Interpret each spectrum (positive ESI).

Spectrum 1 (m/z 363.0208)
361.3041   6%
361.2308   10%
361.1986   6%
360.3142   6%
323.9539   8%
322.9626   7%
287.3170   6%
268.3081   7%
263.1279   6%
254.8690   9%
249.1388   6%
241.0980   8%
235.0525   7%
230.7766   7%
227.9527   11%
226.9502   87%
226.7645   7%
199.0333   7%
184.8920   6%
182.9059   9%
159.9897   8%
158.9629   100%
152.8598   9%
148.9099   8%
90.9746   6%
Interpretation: Likely inorganic or metal-containing ion. RT 10.7 min.

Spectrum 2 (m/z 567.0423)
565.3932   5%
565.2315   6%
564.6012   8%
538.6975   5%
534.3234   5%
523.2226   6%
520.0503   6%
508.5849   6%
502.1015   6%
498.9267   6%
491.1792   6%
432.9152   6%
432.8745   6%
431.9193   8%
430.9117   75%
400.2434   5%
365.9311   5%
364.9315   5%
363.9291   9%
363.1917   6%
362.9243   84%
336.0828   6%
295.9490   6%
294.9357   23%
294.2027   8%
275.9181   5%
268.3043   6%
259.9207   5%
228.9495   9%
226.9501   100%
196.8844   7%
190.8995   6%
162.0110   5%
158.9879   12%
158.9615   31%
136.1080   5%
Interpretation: Likely inorganic or metal-containing ion. This scan alone may not settle the call. RT 11.2 min.

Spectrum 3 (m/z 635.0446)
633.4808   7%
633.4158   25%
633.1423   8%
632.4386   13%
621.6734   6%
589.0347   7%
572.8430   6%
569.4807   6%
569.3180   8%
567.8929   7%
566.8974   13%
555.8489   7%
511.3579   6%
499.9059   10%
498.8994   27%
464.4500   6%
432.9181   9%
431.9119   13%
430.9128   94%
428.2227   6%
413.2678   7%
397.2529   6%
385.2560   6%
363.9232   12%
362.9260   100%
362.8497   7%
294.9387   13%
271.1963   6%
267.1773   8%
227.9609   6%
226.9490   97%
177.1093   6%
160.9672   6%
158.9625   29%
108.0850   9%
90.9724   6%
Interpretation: Likely inorganic or metal-containing ion. RT 10.8 min.

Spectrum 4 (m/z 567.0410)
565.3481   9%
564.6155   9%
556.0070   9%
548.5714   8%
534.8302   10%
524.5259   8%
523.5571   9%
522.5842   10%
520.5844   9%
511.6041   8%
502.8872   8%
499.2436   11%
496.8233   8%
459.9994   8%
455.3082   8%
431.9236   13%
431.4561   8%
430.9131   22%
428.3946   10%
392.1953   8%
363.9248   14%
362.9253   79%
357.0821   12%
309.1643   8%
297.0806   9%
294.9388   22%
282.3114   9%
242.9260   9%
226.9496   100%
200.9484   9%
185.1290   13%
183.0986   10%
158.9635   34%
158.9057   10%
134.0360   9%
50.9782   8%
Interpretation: Likely inorganic or metal-containing ion. This scan alone may not settle the call. RT 11.2 min.

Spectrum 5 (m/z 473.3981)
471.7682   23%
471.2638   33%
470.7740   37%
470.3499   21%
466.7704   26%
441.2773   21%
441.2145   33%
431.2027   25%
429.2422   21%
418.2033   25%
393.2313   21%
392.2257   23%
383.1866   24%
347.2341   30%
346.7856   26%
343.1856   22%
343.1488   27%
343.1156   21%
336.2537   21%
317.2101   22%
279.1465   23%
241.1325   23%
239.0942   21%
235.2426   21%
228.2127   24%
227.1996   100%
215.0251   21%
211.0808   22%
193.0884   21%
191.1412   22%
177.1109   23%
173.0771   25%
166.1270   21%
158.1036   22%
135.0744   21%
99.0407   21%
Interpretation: Ion formula probably C31H53O3+. RT 5.8 min.

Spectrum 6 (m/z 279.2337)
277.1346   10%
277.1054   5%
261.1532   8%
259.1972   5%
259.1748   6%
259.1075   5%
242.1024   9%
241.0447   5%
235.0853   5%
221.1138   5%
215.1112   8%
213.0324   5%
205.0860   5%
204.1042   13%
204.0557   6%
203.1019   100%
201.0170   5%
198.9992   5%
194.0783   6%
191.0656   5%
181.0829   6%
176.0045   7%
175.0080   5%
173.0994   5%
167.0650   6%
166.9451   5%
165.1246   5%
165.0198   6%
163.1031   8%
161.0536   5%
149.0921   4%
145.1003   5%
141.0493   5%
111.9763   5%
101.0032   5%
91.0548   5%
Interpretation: Ion formula probably C18H31O2+. This scan alone may not settle the call. Much of the strong signal is not assigned to this ion. RT 3.5 min.

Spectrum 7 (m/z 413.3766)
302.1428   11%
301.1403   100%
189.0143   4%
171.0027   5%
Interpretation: Ion formula probably C29H49O+. Another ion of the same compound would help confirm this. RT 10.2 min.

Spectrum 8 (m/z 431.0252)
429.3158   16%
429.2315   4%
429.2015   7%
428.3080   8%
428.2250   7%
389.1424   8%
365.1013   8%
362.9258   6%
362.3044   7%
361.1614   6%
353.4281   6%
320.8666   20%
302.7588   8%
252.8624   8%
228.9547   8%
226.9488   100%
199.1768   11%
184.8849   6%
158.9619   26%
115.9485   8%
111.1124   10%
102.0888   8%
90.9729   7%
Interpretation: Likely inorganic or metal-containing ion. RT 10.7 min.

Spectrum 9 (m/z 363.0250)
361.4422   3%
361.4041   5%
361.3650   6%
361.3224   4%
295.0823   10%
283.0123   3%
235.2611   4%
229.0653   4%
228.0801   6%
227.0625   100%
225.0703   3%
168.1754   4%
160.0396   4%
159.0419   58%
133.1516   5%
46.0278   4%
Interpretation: Likely inorganic or metal-containing ion. This scan alone may not settle the call. RT 12.3 min.

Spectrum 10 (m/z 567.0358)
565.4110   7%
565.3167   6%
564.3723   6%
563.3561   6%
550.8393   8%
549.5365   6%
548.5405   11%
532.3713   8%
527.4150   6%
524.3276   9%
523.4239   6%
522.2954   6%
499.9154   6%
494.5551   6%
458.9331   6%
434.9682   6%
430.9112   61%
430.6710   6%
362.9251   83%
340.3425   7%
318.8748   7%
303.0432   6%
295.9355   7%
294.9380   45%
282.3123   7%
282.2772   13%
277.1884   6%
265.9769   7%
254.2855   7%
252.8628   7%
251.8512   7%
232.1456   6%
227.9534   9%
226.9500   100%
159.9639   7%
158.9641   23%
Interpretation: Likely inorganic or metal-containing ion. RT 10.7 min.

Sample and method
Species: Cyanobacteria
Mass spectrometer: maXis
Preparation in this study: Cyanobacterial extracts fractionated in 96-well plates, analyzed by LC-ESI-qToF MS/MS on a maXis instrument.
Method: LC-ESI-qToF MS/MS, maXis
Project: Cyanobacteria
